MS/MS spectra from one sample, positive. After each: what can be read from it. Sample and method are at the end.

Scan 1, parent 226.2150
>40%: 191.1778 [C14H23+ (loss of H2O + NH3)] 209.1882 [C14H25O+ (loss of NH3)] 226.2146 [C14H28NO+ (precursor)]
10-40%: 121.1003 [C9H13+] 128.1059 [C7H14NO+ (loss of C7H14)] 135.1157 139.9867 140.9946 149.1313 [C11H17+ (loss of C3H11NO)] 161.9682 184.9840
<10%: 123.1159 [C9H15+] 125.0952 [C8H13O+] 184.2047 [C12H26N+ (loss of C2H2O)]
Annotation?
Likely formula C14H27NO ([M+H]+, ion C14H28NO+). Eluted at 9.6 min.

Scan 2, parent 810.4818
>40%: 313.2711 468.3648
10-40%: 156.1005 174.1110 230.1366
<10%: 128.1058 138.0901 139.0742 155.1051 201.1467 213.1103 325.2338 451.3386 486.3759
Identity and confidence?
Fragments with one fitting formula: 174.1110 C8H16NO3+, 156.1005 C8H14NO2+, 139.0742 C8H11O2+. Eluted at 9.6 min.

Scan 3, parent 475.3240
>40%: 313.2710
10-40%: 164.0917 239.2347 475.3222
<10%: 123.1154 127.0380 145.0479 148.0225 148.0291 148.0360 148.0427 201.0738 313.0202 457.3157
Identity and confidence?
Losses from the precursor: C6H10O5 to 313.2710. Formula candidates: C25H47O8+ (score 0.87, explains 64%). If right, neutral C25H46O8, [M+H]+. If C25H47O8+: main product ions: 313.2710 C19H37O3+, 239.2347 C16H31O+, 127.0380 C6H7O3+, 123.1154 C9H15+. Eluted at 9.6 min.

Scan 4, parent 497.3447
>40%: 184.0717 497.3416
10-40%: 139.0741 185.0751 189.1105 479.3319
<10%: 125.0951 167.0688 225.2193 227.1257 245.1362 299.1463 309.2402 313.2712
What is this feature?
Fragments with one fitting formula: 139.0741 C8H11O2+, 125.0951 C8H13O+. Eluted at 9.6 min.

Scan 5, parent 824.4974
>40%: 170.1161 [C9H16NO2+] 313.2711 [C19H37O3+] 482.3805 [C28H52NO5+]
10-40%: 244.1523 [C12H22NO4+]
<10%: 125.0951 142.1215 152.1057 153.0897 171.1001 188.1265 189.1105 227.1259 500.3910
Annotation?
Likely formula C40H73NO16 ([M+H]+, ion C40H74NO16+). Eluted at 9.7 min.

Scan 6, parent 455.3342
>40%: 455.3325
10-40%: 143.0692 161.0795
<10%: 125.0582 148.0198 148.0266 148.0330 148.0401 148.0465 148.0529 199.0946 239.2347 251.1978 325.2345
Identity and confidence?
Formula candidates: C26H47O6+ (score 0.83, explains 64%). If right, neutral C26H46O6, [M+H]+. If C26H47O6+: main product ions: 325.2345 C19H33O4+, 251.1978 C16H27O2+, 239.2347 C16H31O+, 199.0946 C10H15O4+, 161.0795 C7H13O4+, 143.0692 C7H11O3+, 125.0582 C7H9O2+. Eluted at 9.8 min.

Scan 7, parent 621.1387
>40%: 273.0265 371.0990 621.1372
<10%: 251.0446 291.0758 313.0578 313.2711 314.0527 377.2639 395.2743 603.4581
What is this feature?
The ion is C30H32NaO9P2+. This ion alone may not settle the call. Eluted at 9.8 min.

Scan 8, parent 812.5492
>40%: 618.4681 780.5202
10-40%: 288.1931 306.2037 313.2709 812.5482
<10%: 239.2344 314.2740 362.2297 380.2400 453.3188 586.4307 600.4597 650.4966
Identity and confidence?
Best ion formula, uncertain: C41H82NO12S+. A better scan would help confirm this. Eluted at 9.8 min.

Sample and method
Listed for the study as a whole: Synechococcus, environmental samples
Instrument: Orbitrap Fusion
Preparation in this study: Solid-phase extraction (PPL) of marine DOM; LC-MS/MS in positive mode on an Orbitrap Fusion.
Method: positive mode MS2, Orbitrap Fusion
Material: algal extract
Study: DOM Interlab-LCMS 2021 - lab20
Tags: DOM, Inter-Lab study
